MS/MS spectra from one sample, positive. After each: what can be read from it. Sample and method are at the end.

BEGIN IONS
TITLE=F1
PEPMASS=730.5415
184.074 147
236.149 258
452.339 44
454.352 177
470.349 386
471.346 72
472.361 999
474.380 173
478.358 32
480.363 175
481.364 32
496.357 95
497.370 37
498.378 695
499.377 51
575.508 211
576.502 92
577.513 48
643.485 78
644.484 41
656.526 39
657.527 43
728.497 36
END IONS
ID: Ion formula probably C40H77NO8P+. A better scan would help confirm this. Retention 9.2 min.

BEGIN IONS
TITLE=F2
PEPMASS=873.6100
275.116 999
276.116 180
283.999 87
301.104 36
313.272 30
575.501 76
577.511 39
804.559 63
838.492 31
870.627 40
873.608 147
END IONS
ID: A weak lead: PC 42:9, C50H82NO8P, [M+NH4]+. Estimated probability 0.57. Retention 9.3 min.
Peak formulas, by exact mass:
873.608 precursor
275.116 C11H20N2O4P+

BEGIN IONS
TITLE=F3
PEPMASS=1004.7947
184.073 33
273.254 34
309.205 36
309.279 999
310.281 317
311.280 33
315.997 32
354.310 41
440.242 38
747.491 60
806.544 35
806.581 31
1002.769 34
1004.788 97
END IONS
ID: C56H110NO13+; most likely C56H106O13 as [M+NH4]+. No structure assigned. A better scan would help confirm this. Estimated probability 0.71. Retention 9.4 min.
Peak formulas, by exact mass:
1004.788 precursor
309.279 C20H37O2+

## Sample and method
Acquired on: maXis
Run type: blank
Method: C18 reversed phase, ESI, maXis Q-TOF
Title: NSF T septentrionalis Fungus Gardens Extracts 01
